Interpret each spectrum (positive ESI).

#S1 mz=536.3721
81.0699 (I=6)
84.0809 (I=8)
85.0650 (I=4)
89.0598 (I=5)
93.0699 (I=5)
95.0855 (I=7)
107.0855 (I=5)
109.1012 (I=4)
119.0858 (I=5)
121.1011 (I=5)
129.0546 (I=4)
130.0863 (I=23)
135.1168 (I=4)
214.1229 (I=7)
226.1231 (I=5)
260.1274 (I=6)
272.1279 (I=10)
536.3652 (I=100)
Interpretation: Low-mass fragments fit 135.1168 C10H15+, 130.0863 C6H12NO2+, 129.0546 C6H9O3+, 121.1011 C9H13+, 119.0858 C9H11+, 109.1012 C8H13+, 107.0855 C8H11+, 95.0855 C7H11+, 93.0699 C7H9+, 89.0598 C4H9O2+, 85.0650 C5H9O+, 84.0809 C5H10N+, 81.0699 C6H9+. Commonly read as 89.0598 (polyethylene glycol unit), 84.0809 (lysine or pipecolate immonium), though other structures fit. Ranked ion formulas (unconfirmed): C27H55NO7P+, score 0.14. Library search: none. tR 292 s.

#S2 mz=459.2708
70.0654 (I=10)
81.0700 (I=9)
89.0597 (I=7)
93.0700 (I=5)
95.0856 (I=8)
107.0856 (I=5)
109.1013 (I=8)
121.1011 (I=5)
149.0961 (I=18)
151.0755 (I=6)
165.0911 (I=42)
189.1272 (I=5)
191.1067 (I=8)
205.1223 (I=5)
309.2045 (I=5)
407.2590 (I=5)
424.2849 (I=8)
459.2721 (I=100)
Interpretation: Low-mass fragments fit 149.0961 C10H13O+, 121.1011 C9H13+, 109.1013 C8H13+, 107.0856 C8H11+, 95.0856 C7H11+, 93.0700 C7H9+, 89.0597 C4H9O2+, 81.0700 C6H9+, 70.0654 C4H8N+. Commonly read as 89.0597 (polyethylene glycol unit), 70.0654 (proline immonium), though other structures fit. Ranked ion formulas (unconfirmed): C22H39N2O8+, score 0.44. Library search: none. tR 292 s.

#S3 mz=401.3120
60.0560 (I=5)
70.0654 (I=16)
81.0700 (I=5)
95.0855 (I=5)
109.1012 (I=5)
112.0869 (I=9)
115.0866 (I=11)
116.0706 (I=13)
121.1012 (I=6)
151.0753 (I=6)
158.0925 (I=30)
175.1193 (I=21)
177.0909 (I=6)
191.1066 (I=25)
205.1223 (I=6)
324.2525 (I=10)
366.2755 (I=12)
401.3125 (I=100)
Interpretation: Tentatively 3-hydroxytetradecanoyl arginine, CCCCCCCCCCCC(O)CC(=O)NC(CCCNC(=N)N)C(=O)O or a related isomer (C20H40N4O4, [M+H]+). This structure is predicted, not taken from a compound database. Likely class: Carboxylic acids and derivatives. tR 292 s.
Possible structures for C20H40N4O4 [M+H]+ (probability): 3-hydroxytetradecanoyl arginine, CCCCCCCCCCCC(O)CC(=O)NC(CCCNC(=N)N)C(=O)O (in silico) 0.56 | CCCCCCCCCCCC(O)CC(=O)NC(=N)NCCCC(N)C(=O)O (in silico) 0.05 | something else 0.39
Peak assignments: m/z 70.0654 C4H8N+ | m/z 81.0700 C6H9+ | m/z 95.0855 C7H11+ | m/z 109.1012 C8H13+ | m/z 112.0869 C5H10N3+ | m/z 115.0866 C5H11N2O+ | m/z 116.0706 C5H10NO2+ | m/z 121.1012 C9H13+ | m/z 151.0753 C9H11O2+ | m/z 158.0925 C6H12N3O2+ | m/z 175.1193 C6H15N4O2+ | m/z 177.0909 C11H13O2+ | m/z 191.1066 C12H15O2+ | m/z 205.1223 C13H17O2+ | m/z 324.2525 C19H34NO3+ | m/z 366.2755 C20H36N3O3+ | m/z 401.3125 C20H41N4O4+ (precursor)

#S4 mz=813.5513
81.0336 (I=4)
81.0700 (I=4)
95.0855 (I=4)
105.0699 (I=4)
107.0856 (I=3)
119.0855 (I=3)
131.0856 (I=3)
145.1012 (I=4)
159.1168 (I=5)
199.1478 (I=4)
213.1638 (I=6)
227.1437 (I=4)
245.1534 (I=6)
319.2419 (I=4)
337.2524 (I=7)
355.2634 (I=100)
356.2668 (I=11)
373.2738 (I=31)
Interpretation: Likely formula C24H38O5 ([2M+H]+, ion C48H77O10+). Another ion of the same compound would help confirm this. tR 295 s.
Peak assignments: m/z 81.0336 C5H5O+ | m/z 105.0699 C8H9+ | m/z 159.1168 C12H15+ | m/z 213.1638 C16H21+ | m/z 245.1534 C16H21O2+ | m/z 319.2419 C24H31+ | m/z 337.2524 C24H33O+ | m/z 355.2634 C24H35O2+ | m/z 373.2738 C24H37O3+

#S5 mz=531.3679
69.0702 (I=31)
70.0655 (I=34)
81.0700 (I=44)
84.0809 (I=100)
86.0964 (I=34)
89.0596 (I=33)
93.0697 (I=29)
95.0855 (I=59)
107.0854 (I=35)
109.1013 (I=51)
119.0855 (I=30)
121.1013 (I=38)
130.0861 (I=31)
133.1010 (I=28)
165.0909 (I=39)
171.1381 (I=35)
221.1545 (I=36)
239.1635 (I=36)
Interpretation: Low-mass fragments fit 171.1381 C10H19O2+, 121.1013 C9H13+, 119.0855 C9H11+, 109.1013 C8H13+, 107.0854 C8H11+, 95.0855 C7H11+, 93.0697 C7H9+, 89.0596 C4H9O2+, 86.0964 C5H12N+, 84.0809 C5H10N+, 81.0700 C6H9+, 70.0655 C4H8N+, 69.0702 C5H9+. Commonly read as 89.0596 (polyethylene glycol unit), 86.0964 (leucine or isoleucine immonium), 84.0809 (lysine or pipecolate immonium), though other structures fit. No formula scored well. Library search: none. tR 296 s.

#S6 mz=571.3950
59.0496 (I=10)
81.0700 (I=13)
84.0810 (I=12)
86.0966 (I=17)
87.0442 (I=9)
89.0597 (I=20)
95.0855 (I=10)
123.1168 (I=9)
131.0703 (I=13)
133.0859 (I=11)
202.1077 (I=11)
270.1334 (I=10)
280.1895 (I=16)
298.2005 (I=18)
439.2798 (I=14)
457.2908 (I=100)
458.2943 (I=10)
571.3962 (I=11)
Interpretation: Ion formula probably C30H55N2O8+. tR 297 s.
Peak assignments: m/z 59.0496 C3H7O+ | m/z 81.0700 C6H9+ | m/z 84.0810 C5H10N+ | m/z 86.0966 C5H12N+ | m/z 87.0442 C4H7O2+ | m/z 95.0855 C7H11+ | m/z 123.1168 C9H15+ | m/z 131.0703 C6H11O3+ | m/z 202.1077 C9H16NO4+ | m/z 270.1334 C13H20NO5+ | m/z 280.1895 C16H26NO3+ | m/z 298.2005 C16H28NO4+ | m/z 439.2798 C23H39N2O6+ | m/z 457.2908 C23H41N2O7+ | m/z 571.3962 C30H55N2O8+ (precursor)

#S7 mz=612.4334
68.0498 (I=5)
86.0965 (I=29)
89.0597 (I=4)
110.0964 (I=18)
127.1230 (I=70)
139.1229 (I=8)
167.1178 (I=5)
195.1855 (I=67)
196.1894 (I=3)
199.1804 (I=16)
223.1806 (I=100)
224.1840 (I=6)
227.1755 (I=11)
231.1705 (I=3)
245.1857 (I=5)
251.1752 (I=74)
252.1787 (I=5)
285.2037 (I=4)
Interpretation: Low-mass fragments fit 139.1229 C8H15N2+, 127.1230 C7H15N2+, 110.0964 C7H12N+, 86.0965 C5H12N+. Commonly read as 86.0965 (leucine or isoleucine immonium), though other structures fit. No formula scored well. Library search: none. tR 299 s.

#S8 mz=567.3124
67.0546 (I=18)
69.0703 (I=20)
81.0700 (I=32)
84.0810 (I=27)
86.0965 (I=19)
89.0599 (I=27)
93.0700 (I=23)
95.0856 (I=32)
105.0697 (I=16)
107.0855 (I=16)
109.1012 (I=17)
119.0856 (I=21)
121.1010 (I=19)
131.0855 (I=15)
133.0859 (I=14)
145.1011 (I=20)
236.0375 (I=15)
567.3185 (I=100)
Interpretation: Low-mass fragments fit 145.1011 C11H13+, 131.0855 C10H11+, 121.1010 C9H13+, 119.0856 C9H11+, 109.1012 C8H13+, 107.0855 C8H11+, 105.0697 C8H9+, 95.0856 C7H11+, 93.0700 C7H9+, 89.0599 C4H9O2+, 86.0965 C5H12N+, 84.0810 C5H10N+, 81.0700 C6H9+, 69.0703 C5H9+, 67.0546 C5H7+. Commonly read as 89.0599 (polyethylene glycol unit), 86.0965 (leucine or isoleucine immonium), 84.0810 (lysine or pipecolate immonium), though other structures fit. Ranked ion formulas (unconfirmed): C25H47N2O12+, score 0.39. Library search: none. tR 305 s.

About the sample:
Sample origin: Homo sapiens
MS platform: Q Exactive
Study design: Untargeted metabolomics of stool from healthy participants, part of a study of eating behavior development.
Method: C18 RP-UHPLC, Q Exactive, positive mode
Extract: ethanol-water (9:1)
Clinical group: healthy
Material: stool
Title: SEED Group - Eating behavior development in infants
Tags: Metabolomics
Repository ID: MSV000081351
